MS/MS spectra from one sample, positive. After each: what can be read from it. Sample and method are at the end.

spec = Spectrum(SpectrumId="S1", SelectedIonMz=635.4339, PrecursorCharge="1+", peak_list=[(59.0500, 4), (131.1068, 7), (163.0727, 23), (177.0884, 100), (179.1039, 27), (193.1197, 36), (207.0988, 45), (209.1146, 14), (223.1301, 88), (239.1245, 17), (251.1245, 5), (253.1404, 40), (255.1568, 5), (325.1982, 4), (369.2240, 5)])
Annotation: Low-mass fragments fit 131.1068 C7H15O2+. tR 459 s.

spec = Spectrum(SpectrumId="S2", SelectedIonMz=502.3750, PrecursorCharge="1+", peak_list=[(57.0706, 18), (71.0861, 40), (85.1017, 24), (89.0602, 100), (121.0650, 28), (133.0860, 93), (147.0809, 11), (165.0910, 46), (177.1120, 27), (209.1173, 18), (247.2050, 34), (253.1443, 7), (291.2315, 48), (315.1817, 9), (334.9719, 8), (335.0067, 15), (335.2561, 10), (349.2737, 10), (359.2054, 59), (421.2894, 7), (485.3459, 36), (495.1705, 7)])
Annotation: [M+NH4]+ of C27H48O7; a weak lead is CCCCCCCCCc1ccc(OCCOCCOCCOCCOCCOCCO)cc1 or something close to it. Likely class: Benzene and substituted derivatives. tR 444 s.
Ranked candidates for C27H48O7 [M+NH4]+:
CCCCCCC(C)(C)c1ccc(OCCOCCOCCOCCOCCOCCO)cc1, p=0.21
CCCCCCCCCc1ccc(OCCOCCOCCOCCOCCOCCO)cc1, p=0.14
something else, p=0.65

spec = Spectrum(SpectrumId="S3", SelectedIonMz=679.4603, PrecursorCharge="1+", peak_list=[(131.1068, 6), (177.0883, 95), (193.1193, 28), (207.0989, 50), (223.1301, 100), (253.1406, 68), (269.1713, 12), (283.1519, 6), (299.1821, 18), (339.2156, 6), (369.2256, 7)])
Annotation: [M+Na]+ of C33H68O12, probably PPG (11), CC(O)COC(C)COC(C)COC(C)COC(C)COC(C)COC(C)COC(C)COC(C)COC(C)COC(C)CO. Likely class: Organooxygen compounds. Another ion of the same compound would help confirm this. tR 463 s.

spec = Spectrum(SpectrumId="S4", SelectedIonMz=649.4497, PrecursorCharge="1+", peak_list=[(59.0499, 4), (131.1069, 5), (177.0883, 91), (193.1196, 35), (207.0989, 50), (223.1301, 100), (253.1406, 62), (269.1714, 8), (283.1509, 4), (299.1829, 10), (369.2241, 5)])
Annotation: Best ion formula, uncertain: C32H66NaO11+. Another ion of the same compound would help confirm this. tR 456 s.

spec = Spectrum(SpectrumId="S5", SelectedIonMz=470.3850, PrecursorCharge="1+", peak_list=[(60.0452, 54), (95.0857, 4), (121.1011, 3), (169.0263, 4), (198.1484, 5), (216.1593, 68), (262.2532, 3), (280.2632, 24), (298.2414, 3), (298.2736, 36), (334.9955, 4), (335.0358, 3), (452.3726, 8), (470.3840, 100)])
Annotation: A weak lead: Cer 27:2;O4, C27H51NO5, [M+H]+. tR 441 s.

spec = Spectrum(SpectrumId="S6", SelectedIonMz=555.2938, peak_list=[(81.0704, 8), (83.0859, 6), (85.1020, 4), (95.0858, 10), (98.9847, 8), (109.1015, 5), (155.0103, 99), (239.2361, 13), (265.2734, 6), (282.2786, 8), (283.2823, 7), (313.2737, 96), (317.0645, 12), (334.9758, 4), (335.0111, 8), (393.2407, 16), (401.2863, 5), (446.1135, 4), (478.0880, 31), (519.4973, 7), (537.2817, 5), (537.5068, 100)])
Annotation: Precursor loses C6H10O5 to 393.2407. Best ion formula, uncertain: C25H48O11P+. tR 447 s.

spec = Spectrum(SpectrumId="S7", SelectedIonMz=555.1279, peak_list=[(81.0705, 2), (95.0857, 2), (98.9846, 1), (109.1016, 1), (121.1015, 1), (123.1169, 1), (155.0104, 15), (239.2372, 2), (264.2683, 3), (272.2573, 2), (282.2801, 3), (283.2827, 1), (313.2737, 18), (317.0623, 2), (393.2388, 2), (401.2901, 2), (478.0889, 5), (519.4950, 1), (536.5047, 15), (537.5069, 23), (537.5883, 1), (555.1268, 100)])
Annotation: Best ion formula, uncertain: C31H23O10+. This scan alone may not settle the call. tR 449 s.

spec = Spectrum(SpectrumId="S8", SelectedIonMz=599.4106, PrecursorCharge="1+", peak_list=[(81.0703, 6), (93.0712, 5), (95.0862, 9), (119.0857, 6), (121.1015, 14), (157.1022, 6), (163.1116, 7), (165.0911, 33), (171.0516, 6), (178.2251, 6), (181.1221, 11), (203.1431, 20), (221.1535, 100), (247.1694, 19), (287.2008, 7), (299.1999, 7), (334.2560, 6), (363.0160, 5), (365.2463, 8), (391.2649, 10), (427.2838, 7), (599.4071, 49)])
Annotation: Best ion formula, uncertain: C40H55O4+. Likely class: Prenol lipids. tR 445 s.

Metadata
Species: Celosia argentea
Acquired on: Orbitrap Fusion
This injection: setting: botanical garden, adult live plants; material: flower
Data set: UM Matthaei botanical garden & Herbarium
